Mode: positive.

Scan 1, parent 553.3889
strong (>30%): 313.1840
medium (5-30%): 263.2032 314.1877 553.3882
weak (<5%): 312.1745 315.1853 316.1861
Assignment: Ion C30H58NaO5S+, likely [M+Na]+ of C30H58O5S; structure open. Confidence 0.71. Elutes at 11.4 min.
Candidates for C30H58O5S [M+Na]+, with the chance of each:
- Didodecyl 3,3'-sulphinylbispropionate, CCCCCCCCCCCCOC(=O)CC[S+]([O-])CCC(=O)OCCCCCCCCCCCC, p=37%
- something else, p=63%

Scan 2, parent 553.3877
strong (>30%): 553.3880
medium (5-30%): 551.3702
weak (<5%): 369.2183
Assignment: Likely siloxane background ion. A better scan would help confirm this. Confidence 0.93. Elutes at 11.0 min.

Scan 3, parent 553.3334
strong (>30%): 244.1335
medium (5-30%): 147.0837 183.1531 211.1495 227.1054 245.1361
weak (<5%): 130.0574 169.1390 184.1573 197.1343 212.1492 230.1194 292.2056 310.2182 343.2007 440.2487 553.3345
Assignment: Tentative composition C26H45N6O7+. Confidence 0.54. Elutes at 2.8 min.
Peak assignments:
- 211.1495 C16H19+
- 244.1335 C15H18NO2+
- 553.3345 precursor
Candidates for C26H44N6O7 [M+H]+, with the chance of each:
- CC(C)CC(N)C(=O)N1CCCC1C(=O)NC(C(=O)N1CCCC1C(=O)NC(CCC(N)=O)C(=O)O)C(C)C, p=22%
- something else, p=78%

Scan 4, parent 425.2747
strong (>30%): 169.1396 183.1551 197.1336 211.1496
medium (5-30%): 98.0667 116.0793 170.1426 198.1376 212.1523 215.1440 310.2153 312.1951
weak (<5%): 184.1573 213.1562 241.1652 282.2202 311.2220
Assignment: Ion C21H37N4O5+, likely [M+H]+ of C21H36N4O5; structure open. A better scan would help confirm this. Confidence 0.78. Elutes at 3.1 min.
Peak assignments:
- 197.1336 C15H17+
- 211.1496 C16H19+
- 215.1440 C15H19O+
- 310.2153 C16H28N3O3+
Candidates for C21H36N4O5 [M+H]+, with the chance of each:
- CC(C)CC(N)C(=O)N1CCCC1C(=O)NC(C(=O)N1CCCC1C(=O)O)C(C)C (in silico), p=10%
- CCC(C)C(N)C(=O)N1CCCC1C(=O)NC(C(=O)N1CCCC1C(=O)O)C(C)C (in silico), p=3%
- something else, p=87%

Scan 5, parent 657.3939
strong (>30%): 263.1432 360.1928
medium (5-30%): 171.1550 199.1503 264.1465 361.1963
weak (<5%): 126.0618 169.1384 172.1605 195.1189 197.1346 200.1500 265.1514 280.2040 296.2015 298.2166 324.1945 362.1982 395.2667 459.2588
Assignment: Likely CC(C)C(N)C(=O)NC(C(=O)NC(C(=O)N1CCCC1C(=O)N1CCCC1C(=O)NC(Cc1ccccc1)C(=O)O)C(C)C)C(C)C or a close isomer (C34H52N6O7, [M+H]+). Confidence 0.76. Elutes at 3.8 min.
Peak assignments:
- 199.1503 C15H19+
Candidates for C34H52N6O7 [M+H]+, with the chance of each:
- CC(C)C(N)C(=O)NC(C(=O)NC(C(=O)N1CCCC1C(=O)N1CCCC1C(=O)NC(Cc1ccccc1)C(=O)O)C(C)C)C(C)C, p=76%
- something else, p=24%

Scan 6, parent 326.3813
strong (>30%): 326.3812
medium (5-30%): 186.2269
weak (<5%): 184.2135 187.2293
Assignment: Tentative composition C22H48N+. A better scan would help confirm this. Elutes at 8.4 min.

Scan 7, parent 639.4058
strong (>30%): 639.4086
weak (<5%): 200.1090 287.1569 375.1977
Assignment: Tentative composition C33H60NaO10+. This ion alone may not settle the call. Elutes at 7.7 min.

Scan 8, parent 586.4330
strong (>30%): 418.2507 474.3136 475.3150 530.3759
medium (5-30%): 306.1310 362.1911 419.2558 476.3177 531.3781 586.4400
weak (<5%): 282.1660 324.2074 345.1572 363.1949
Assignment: Ion C36H61NO3P+, likely [M+H]+ of C36H60NO3P; structure open. Class: Benzene and substituted derivatives. Confidence 0.83. Elutes at 11.8 min.
Peak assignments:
- 362.1911 C20H29NO3P+
- 418.2507 C24H37NO3P+
- 474.3136 C28H45NO3P+
- 530.3759 C32H53NO3P+
- 586.4400 precursor
Candidates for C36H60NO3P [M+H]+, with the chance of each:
- CCCCN(CCCC)P(=O)(Oc1ccc(C(C)(C)C)cc1C(C)(C)C)Oc1ccc(C(C)(C)C)cc1C(C)(C)C (in silico), p=11%
- CC(C)(C)c1cc(C(C)(C)C)c(OP(N)(=O)Oc2c(C(C)(C)C)cc(C(C)(C)C)cc2C(C)(C)C)c(C(C)(C)C)c1 (in silico), p=3%
- something else, p=86%

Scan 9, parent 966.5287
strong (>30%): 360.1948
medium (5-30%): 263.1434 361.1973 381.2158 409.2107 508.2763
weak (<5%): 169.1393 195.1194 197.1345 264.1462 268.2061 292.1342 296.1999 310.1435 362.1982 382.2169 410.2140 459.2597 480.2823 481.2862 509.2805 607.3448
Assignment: Tentative composition C48H72N9O12+. A better scan would help confirm this. Confidence 0.70. Elutes at 4.3 min.

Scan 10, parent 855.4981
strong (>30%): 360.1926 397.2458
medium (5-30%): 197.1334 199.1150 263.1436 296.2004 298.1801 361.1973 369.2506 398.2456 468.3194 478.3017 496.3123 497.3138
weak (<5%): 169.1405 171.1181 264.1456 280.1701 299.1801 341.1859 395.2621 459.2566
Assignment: Tentatively CC(C)C(NC(=O)C(NC(=O)C1CCCN1C(=O)C(N)C(C)O)C(C)C)C(=O)NC(C(=O)N1CCCC1C(=O)N1CCCC1C(=O)NC(Cc1ccccc1)C(=O)O)C(C)C or a related isomer (C43H66N8O10, [M+H]+). Class: Polypeptides. Confidence 0.60. Elutes at 4.1 min.
Peak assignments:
- 197.1334 C15H17+
Candidates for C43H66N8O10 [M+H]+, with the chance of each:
- CC(C)C(NC(=O)C(NC(=O)C1CCCN1C(=O)C(N)C(C)O)C(C)C)C(=O)NC(C(=O)N1CCCC1C(=O)N1CCCC1C(=O)NC(Cc1ccccc1)C(=O)O)C(C)C, p=60%
- something else, p=40%

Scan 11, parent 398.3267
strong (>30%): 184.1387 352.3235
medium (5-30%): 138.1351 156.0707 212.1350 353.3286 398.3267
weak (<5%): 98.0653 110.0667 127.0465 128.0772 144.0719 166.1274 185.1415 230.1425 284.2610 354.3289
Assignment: Tentative composition C23H44NO4+. Confidence 0.75. Elutes at 7.4 min.
Peak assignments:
- 230.1425 C11H20NO4+
- 352.3235 C22H42NO2+
- 398.3267 precursor

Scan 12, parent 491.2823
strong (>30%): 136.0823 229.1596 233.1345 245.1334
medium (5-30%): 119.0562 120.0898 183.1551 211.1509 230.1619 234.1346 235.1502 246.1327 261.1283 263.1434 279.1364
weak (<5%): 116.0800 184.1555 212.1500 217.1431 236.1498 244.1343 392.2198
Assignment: Tentative composition C25H39N4O6+. A better scan would help confirm this. Confidence 0.53. Elutes at 3.1 min.
Peak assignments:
- 211.1509 C16H19+
- 229.1596 C16H21O+
- 233.1345 C18H17+
- 234.1346 C10H20NO5+
- 235.1502 C18H19+
- 236.1498 C10H22NO5+
- 245.1334 C19H17+
- 246.1327 C11H20NO5+
- 261.1283 C19H17O+
- 279.1364 C14H19N2O4+

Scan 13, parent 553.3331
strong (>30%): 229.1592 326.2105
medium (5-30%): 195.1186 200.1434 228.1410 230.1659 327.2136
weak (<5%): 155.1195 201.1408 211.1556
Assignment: Tentatively CCC(C)C(NC(=O)C(N)CC(N)=O)C(=O)N1CCCC1C(=O)N1CCCC1C(=O)NC(CC(C)C)C(=O)O or a related isomer (C26H44N6O7, [M+H]+). Class: Polypeptides. Confidence 0.51. Elutes at 3.4 min.
Peak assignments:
- 155.1195 C8H15N2O+
- 195.1186 C15H15+
- 200.1434 C14H18N+
- 201.1408 C13H17N2+
- 228.1410 C15H18NO+
- 229.1592 C16H21O+
- 230.1659 C14H20N3+
Candidates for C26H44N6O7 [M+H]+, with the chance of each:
- CCC(C)C(NC(=O)C(N)CC(N)=O)C(=O)N1CCCC1C(=O)N1CCCC1C(=O)NC(CC(C)C)C(=O)O, p=8%
- CC(C)CC(NC(=O)C1CCCN1C(=O)C1CCCN1C(=O)C(NC(=O)C(N)CCC(N)=O)C(C)C)C(=O)O (in silico), p=7%
- CCC(C)C(NC(=O)C1CCCN1C(=O)C1CCCN1C(=O)C(NC(=O)C(N)CC(N)=O)C(C)CC)C(=O)O (in silico), p=4%
- something else, p=81%

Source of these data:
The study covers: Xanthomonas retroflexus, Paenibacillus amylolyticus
MS platform: microTOF LC
Medium: 50% tryptic soy agar
Extract: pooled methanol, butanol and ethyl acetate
Time: 48 h
Data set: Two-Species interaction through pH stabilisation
Keywords: Metabolomics, Bacteria
